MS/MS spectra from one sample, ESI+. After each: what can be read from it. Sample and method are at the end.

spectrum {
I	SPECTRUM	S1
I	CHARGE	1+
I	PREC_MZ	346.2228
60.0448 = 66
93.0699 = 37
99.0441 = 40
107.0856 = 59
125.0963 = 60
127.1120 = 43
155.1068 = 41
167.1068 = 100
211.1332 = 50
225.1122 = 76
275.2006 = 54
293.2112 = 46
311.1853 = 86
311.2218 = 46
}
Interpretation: Composition C17H32NO6+; not identified further. This scan alone may not settle the call. (p = 0.96). Elutes at 198 s.
Peaks:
93.0699: C7H9+
99.0441: C5H7O2+
107.0856: C8H11+
125.0963: C8H13O+
127.1120: C8H15O+
155.1068: C9H15O2+
167.1068: C10H15O2+
211.1332: C12H19O3+
311.1853: C17H27O5+

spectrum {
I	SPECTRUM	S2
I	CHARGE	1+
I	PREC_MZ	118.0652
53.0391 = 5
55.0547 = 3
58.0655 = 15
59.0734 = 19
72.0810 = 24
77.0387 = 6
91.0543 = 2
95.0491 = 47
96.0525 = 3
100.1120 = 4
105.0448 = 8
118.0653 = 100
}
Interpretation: Composition C8H8N+; not identified further. Elutes at 193 s.

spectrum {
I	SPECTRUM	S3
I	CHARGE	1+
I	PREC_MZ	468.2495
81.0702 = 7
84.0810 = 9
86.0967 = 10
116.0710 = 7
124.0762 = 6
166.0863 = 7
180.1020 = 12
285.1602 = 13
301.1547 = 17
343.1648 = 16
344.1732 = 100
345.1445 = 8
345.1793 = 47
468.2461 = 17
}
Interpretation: Ion formula probably C26H34N3O5+. (p = 0.69). Elutes at 196 s.
Peaks:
81.0702: C6H9+
84.0810: C5H10N+
86.0967: C5H12N+
116.0710: C5H10NO2+
124.0762: C7H10NO+
166.0863: C9H12NO2+
180.1020: C10H14NO2+
285.1602: C17H21N2O2+
301.1547: C17H21N2O3+
343.1648: C19H23N2O4+
344.1732: C19H24N2O4+•
345.1445: C18H21N2O5+
468.2461: C26H34N3O5+ (precursor)
Possible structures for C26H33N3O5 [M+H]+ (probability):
30% CCCN1C(=O)C2C(C(=O)Nc3cccc(OC)c3)C3C=CC2(O3)C1C(=O)NC1CCCCC1
26% CCCN1C(=O)C2C(C(=O)Nc3ccc(OC)cc3)C3C=CC2(O3)C1C(=O)NC1CCCCC1
44% not listed

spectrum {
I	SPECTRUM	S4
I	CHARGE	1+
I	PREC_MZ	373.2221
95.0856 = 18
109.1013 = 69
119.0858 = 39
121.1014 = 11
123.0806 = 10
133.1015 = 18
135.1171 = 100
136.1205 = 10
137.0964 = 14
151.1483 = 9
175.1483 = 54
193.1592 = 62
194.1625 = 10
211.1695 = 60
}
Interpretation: Ion C19H33O7+, likely [M+H]+ of C19H32O7; structure open. Likely class: Fatty Acyls. (p = 0.98). Elutes at 180 s.
Peaks:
95.0856: C7H11+
109.1013: C8H13+
119.0858: C9H11+
121.1014: C9H13+
123.0806: C8H11O+
133.1015: C10H13+
135.1171: C10H15+
137.0964: C9H13O+
151.1483: C11H19+
175.1483: C13H19+
193.1592: C13H21O+
211.1695: C13H23O2+
Possible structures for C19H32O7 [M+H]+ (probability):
12% CC1=CC(=O)CC(C)(C)C1CCC(C)OC1OC(CO)C(O)C(O)C1O
88% not listed

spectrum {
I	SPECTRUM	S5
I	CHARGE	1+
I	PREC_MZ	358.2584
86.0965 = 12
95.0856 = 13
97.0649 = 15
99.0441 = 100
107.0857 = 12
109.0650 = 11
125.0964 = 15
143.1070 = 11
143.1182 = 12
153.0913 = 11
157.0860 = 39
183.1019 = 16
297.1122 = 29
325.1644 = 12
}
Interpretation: Ion formula probably C19H36NO5+. This scan alone may not settle the call. (p = 0.78). Elutes at 196 s.
Peaks:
95.0856: C7H11+
97.0649: C6H9O+
99.0441: C5H7O2+
107.0857: C8H11+
109.0650: C7H9O+
125.0964: C8H13O+
143.1070: C8H15O2+
153.0913: C9H13O2+
157.0860: C8H13O3+
183.1019: C10H15O3+

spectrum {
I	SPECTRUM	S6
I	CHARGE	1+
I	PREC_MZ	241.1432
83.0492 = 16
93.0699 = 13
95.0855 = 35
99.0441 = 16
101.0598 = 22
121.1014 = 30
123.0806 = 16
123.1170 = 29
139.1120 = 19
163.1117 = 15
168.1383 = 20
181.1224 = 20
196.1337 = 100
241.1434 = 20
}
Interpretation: Ion formula probably C13H21O4+. (p = 0.87). Elutes at 194 s.
Peaks:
83.0492: C5H7O+
93.0699: C7H9+
95.0855: C7H11+
99.0441: C5H7O2+
101.0598: C5H9O2+
121.1014: C9H13+
123.0806: C8H11O+
123.1170: C9H15+
139.1120: C9H15O+
163.1117: C11H15O+
181.1224: C11H17O2+
241.1434: C13H21O4+ (precursor)
Possible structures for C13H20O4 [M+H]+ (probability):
4% bis(prop-2-enyl) heptanedioate, C=CCOC(=O)CCCCCC(=O)OCC=C
3% C#CCOC(=O)CCCCCCCCC(=O)O (in silico)
3% 9-acetyloxynona-2,7-dienyl acetate, CC(=O)OCC=CCCCC=CCOC(C)=O
90% not listed

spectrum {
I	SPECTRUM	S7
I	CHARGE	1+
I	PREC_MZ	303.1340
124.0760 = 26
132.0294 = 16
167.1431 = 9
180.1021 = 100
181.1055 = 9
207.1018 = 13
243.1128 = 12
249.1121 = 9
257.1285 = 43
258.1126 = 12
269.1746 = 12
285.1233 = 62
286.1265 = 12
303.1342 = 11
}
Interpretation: Composition C16H19N2O4+; not identified further. This scan alone may not settle the call. (p = 0.98). Elutes at 197 s.
Peaks:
124.0760: C7H10NO+
132.0294: C4H6NO4+
180.1021: C10H14NO2+
207.1018: C12H15O3+
243.1128: C14H15N2O2+
249.1121: C14H17O4+
257.1285: C15H17N2O2+
258.1126: C15H16NO3+
285.1233: C16H17N2O3+
303.1342: C16H19N2O4+ (precursor)

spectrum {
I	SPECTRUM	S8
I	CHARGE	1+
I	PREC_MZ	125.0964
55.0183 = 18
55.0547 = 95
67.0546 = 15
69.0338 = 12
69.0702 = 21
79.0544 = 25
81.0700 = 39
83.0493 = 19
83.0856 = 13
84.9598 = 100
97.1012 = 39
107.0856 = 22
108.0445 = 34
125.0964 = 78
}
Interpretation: Ion C8H13O+, likely [M+H]+ of C8H12O; structure open. (p = 0.74). Elutes at 184 s.
Peaks:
55.0183: C3H3O+
55.0547: C4H7+
67.0546: C5H7+
69.0338: C4H5O+
69.0702: C5H9+
79.0544: C6H7+
81.0700: C6H9+
83.0493: C5H7O+
83.0856: C6H11+
97.1012: C7H13+
107.0856: C8H11+
125.0964: C8H13O+ (precursor)

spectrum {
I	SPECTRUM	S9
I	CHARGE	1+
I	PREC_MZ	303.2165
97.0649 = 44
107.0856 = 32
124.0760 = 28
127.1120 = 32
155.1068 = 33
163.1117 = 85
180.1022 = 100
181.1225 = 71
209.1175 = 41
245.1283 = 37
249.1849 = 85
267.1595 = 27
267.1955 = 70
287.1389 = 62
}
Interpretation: Ion C16H31O5+, likely [M+H]+ of C16H30O5; structure open. (p = 0.92). Elutes at 187 s.
Peaks:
97.0649: C6H9O+
107.0856: C8H11+
127.1120: C8H15O+
155.1068: C9H15O2+
163.1117: C11H15O+
249.1849: C16H25O2+
267.1955: C16H27O3+

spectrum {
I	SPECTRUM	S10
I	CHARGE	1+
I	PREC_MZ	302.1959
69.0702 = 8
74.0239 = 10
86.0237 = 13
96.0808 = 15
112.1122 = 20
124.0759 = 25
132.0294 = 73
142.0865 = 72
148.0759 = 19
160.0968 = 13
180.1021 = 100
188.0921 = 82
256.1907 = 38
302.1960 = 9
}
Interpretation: Ion C15H28NO5+, likely [M+H]+ of C15H27NO5; structure open. Likely class: Carboxylic acids and derivatives. (p = 0.97). Elutes at 192 s.
Peaks:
69.0702: C5H9+
74.0239: C2H4NO2+
86.0237: C3H4NO2+
96.0808: C6H10N+
112.1122: C7H14N+
124.0759: C7H10NO+
132.0294: C4H6NO4+
142.0865: C7H12NO2+
148.0759: C9H10NO+
160.0968: C7H14NO3+
188.0921: C8H14NO4+
256.1907: C14H26NO3+
302.1960: C15H28NO5+ (precursor)

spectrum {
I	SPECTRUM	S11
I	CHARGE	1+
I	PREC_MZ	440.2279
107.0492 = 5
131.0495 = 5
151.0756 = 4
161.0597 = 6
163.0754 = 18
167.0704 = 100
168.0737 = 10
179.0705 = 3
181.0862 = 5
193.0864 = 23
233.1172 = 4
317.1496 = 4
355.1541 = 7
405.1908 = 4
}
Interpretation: Tentatively 5,5'-Dimethoxysecoisolariciresinol, COc1cc(CC(CO)C(CO)Cc2cc(OC)c(O)c(OC)c2)cc(OC)c1O (C22H30O8, [M+NH4]+). Likely class: Dibenzylbutane lignans. (p = 0.53). Elutes at 181 s.
Peaks:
107.0492: C7H7O+
131.0495: C9H7O+
161.0597: C10H9O2+
163.0754: C10H11O2+
167.0704: C9H11O3+
181.0862: C10H13O3+
193.0864: C11H13O3+
355.1541: C21H23O5+
405.1908: C22H29O7+
Possible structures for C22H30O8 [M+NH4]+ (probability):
53% 5,5'-Dimethoxysecoisolariciresinol, COc1cc(CC(CO)C(CO)Cc2cc(OC)c(O)c(OC)c2)cc(OC)c1O
47% not listed

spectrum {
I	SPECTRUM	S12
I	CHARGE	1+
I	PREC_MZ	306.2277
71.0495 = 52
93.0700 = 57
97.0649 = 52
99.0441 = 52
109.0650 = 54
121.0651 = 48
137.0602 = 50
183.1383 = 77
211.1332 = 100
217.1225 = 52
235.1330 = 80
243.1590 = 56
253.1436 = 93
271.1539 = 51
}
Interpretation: Ion formula probably C15H32NO5+. Another ion of the same compound would help confirm this. (p = 0.80). Elutes at 182 s.
Peaks:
71.0495: C4H7O+
93.0700: C7H9+
97.0649: C6H9O+
99.0441: C5H7O2+
109.0650: C7H9O+
121.0651: C8H9O+
137.0602: C8H9O2+
211.1332: C12H19O3+
243.1590: C13H23O4+

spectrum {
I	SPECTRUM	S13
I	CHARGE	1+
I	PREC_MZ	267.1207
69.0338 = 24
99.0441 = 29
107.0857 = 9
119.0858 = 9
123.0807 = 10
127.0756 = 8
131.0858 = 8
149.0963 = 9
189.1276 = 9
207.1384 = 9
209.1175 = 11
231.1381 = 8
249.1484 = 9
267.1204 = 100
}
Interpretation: Ion C12H20NaO5+, likely [M+Na]+ of C12H20O5; structure open. This scan alone may not settle the call. (p = 0.72). Elutes at 188 s.
Peaks:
69.0338: C4H5O+
99.0441: C5H7O2+
107.0857: C8H11+
119.0858: C9H11+
123.0807: C8H11O+
127.0756: C7H11O2+
131.0858: C10H11+
149.0963: C10H13O+
209.1175: C12H17O3+
267.1204: C12H20NaO5+ (precursor)

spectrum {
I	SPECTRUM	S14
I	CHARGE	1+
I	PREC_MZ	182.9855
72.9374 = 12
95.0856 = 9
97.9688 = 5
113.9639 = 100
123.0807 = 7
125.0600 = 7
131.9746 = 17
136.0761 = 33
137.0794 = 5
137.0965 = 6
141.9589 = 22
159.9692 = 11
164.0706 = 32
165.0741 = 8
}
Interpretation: Probably not a sample metabolite as such: iron adduct ion, FeC5H7N2O2+. This scan alone may not settle the call. (p = 0.91). Elutes at 176 s.

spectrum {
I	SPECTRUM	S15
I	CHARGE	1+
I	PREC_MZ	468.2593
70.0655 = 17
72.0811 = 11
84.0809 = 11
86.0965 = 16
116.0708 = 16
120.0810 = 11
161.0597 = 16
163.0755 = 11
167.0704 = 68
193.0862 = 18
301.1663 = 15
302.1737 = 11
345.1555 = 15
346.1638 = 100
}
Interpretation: Ion formula probably C24H38NO8+. (p = 0.83). Elutes at 181 s.
Peaks:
161.0597: C10H9O2+
163.0755: C10H11O2+
167.0704: C9H11O3+
193.0862: C11H13O3+
345.1555: C16H25O8+
346.1638: C16H26O8+•
Possible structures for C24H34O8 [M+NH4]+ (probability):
12% COc1cc(CC(CCO)C(O)CC(O)CCc2cc(OC)c(O)c(OC)c2)ccc1O
88% not listed

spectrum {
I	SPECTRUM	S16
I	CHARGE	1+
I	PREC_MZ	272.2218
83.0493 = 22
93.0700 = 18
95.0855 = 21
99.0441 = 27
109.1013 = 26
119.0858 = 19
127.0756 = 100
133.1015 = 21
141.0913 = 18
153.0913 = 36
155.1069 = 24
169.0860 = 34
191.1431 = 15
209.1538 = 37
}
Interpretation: Ion C15H30NO3+, likely [M+NH4]+ of C15H26O3; structure open. (p = 0.77). Elutes at 195 s.
Peaks:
83.0493: C5H7O+
93.0700: C7H9+
95.0855: C7H11+
99.0441: C5H7O2+
109.1013: C8H13+
119.0858: C9H11+
127.0756: C7H11O2+
133.1015: C10H13+
141.0913: C8H13O2+
155.1069: C9H15O2+
191.1431: C13H19O+
209.1538: C13H21O2+

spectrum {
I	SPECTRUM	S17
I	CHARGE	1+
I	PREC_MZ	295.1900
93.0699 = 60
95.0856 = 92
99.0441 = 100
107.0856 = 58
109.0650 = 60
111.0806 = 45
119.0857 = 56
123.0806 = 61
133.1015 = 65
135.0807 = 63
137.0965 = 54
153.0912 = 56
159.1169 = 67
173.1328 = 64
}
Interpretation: Ion C17H27O4+, likely [M+H]+ of C17H26O4; structure open. (p = 0.80). Elutes at 183 s.
Peaks:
93.0699: C7H9+
95.0856: C7H11+
99.0441: C5H7O2+
107.0856: C8H11+
109.0650: C7H9O+
111.0806: C7H11O+
119.0857: C9H11+
123.0806: C8H11O+
133.1015: C10H13+
135.0807: C9H11O+
137.0965: C9H13O+
153.0912: C9H13O2+
159.1169: C12H15+
173.1328: C13H17+

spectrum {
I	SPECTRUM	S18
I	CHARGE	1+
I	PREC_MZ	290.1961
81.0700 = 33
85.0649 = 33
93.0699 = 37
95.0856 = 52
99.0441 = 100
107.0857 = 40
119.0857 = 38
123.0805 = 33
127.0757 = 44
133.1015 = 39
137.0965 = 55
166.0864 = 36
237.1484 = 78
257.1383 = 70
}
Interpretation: Ion C14H28NO5+, likely [M+NH4]+ of C14H24O5; structure open. (p = 0.89). Elutes at 188 s.
Peaks:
81.0700: C6H9+
85.0649: C5H9O+
93.0699: C7H9+
95.0856: C7H11+
99.0441: C5H7O2+
107.0857: C8H11+
119.0857: C9H11+
123.0805: C8H11O+
127.0757: C7H11O2+
133.1015: C10H13+
137.0965: C9H13O+
237.1484: C14H21O3+

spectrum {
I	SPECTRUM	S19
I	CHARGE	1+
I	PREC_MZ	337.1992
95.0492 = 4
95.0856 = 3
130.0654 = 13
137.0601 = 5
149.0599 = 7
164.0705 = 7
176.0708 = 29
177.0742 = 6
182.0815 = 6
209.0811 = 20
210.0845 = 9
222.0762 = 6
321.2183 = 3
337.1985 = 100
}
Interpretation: Ion formula probably C17H30NaO5+. Another ion of the same compound would help confirm this. Elutes at 189 s.

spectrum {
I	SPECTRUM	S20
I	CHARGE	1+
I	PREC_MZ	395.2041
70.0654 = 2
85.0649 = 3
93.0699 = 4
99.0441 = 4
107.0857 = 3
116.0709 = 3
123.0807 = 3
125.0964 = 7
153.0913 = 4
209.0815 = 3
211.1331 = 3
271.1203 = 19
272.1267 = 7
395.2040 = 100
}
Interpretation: Small ions: 153.0913 C9H13O2+, 125.0964 C8H13O+, 123.0807 C8H11O+, 116.0709 C5H10NO2+, 107.0857 C8H11+, 99.0441 C5H7O2+, 93.0699 C7H9+, 85.0649 C5H9O+, 70.0654 C4H8N+. Elutes at 179 s.

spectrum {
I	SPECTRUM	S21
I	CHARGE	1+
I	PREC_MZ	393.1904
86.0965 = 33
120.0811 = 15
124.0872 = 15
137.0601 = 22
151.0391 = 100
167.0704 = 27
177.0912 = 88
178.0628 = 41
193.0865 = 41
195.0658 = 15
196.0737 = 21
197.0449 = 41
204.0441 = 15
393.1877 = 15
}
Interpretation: Small ions: 137.0601 C8H9O2+, 124.0872 C6H10N3+, 120.0811 C8H10N+, 86.0965 C5H12N+. Possible markers: 86.0965 (leucine or isoleucine immonium). Elutes at 186 s.

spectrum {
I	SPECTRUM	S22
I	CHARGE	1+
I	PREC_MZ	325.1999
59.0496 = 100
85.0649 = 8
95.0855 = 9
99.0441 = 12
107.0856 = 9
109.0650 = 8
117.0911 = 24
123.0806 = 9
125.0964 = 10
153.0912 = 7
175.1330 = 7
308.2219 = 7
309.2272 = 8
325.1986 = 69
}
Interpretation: Small ions: 125.0964 C8H13O+, 123.0806 C8H11O+, 117.0911 C6H13O2+, 109.0650 C7H9O+, 107.0856 C8H11+, 99.0441 C5H7O2+, 95.0855 C7H11+, 85.0649 C5H9O+, 59.0496 C3H7O+. Candidate ion formulas, none certain: C18H29O5+, score 0.31. Elutes at 186 s.

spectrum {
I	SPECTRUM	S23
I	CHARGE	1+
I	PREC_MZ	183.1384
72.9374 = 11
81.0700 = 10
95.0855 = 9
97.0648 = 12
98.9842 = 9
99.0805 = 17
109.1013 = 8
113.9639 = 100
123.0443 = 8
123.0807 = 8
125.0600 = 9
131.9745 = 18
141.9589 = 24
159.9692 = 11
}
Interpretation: Composition C11H19O2+; not identified further. This scan alone may not settle the call. Some main peaks are unassigned, so the spectrum may be mixed. Elutes at 183 s.

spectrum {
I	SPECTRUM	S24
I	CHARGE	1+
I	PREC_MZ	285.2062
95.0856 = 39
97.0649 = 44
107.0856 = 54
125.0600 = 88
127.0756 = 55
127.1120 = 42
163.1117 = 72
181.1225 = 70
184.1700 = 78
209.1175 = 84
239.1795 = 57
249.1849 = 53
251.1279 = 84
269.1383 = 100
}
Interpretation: Ion formula probably C16H29O4+. (p = 0.77). Elutes at 187 s.
Peaks:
95.0856: C7H11+
97.0649: C6H9O+
107.0856: C8H11+
125.0600: C7H9O2+
127.0756: C7H11O2+
127.1120: C8H15O+
181.1225: C11H17O2+
249.1849: C16H25O2+

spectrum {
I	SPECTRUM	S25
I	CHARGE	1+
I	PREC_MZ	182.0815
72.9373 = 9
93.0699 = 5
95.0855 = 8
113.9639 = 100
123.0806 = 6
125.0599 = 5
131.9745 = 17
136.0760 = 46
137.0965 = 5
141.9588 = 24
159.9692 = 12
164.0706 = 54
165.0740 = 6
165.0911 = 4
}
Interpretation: Ion C9H12NO3+, likely [M+H]+ of C9H11NO3; structure open. Some main peaks are unassigned, so the spectrum may be mixed. Elutes at 176 s.

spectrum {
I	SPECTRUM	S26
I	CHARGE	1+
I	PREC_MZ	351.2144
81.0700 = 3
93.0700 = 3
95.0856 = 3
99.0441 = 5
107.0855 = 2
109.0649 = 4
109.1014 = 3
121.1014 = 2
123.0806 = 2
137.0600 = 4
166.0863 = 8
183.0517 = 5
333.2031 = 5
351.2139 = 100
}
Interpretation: Mass differences fit H2O to 333.2031. Small ions: 137.0600 C8H9O2+, 123.0806 C8H11O+, 121.1014 C9H13+, 109.1014 C8H13+, 109.0649 C7H9O+, 107.0855 C8H11+, 99.0441 C5H7O2+, 95.0856 C7H11+, 93.0700 C7H9+, 81.0700 C6H9+. Elutes at 192 s.

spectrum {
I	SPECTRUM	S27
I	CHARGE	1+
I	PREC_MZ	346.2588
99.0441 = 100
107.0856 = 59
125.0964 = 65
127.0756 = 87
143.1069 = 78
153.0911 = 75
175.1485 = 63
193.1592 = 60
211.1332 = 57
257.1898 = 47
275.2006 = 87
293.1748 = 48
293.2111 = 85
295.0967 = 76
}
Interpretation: Ion C18H36NO5+, likely [M+NH4]+ of C18H32O5; structure open. (p = 0.87). Elutes at 191 s.
Peaks:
99.0441: C5H7O2+
107.0856: C8H11+
125.0964: C8H13O+
127.0756: C7H11O2+
143.1069: C8H15O2+
153.0911: C9H13O2+
175.1485: C13H19+
257.1898: C18H25O+
275.2006: C18H27O2+
293.2111: C18H29O3+

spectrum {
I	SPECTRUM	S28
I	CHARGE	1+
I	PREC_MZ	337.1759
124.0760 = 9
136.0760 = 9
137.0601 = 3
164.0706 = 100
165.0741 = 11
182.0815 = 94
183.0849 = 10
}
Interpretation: Ion C17H25N2O5+, likely [M+H]+ of C17H24N2O5; structure open. This scan alone may not settle the call. (p = 0.76). Elutes at 177 s.
Peaks:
124.0760: C7H10NO+
136.0760: C8H10NO+
164.0706: C9H10NO2+
182.0815: C9H12NO3+

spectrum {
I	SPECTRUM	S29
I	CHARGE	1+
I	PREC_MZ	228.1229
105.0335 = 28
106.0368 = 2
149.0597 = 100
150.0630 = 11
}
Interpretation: [M+NH4]+ of C11H14O4, probably 2-(2-Hydroxyethoxy)ethyl benzoate, O=C(OCCOCCO)c1ccccc1. Likely class: Benzene and substituted derivatives. (p = 0.82). Elutes at 192 s.
Peaks:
105.0335: C7H5O+ benzoyl
149.0597: C9H9O2+ (piece *CCOC(=O)c1ccccc1)
Possible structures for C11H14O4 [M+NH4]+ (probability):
82% 2-(2-Hydroxyethoxy)ethyl benzoate, O=C(OCCOCCO)c1ccccc1
18% not listed

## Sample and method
Organism: Homo sapiens
MS platform: Q Exactive
Study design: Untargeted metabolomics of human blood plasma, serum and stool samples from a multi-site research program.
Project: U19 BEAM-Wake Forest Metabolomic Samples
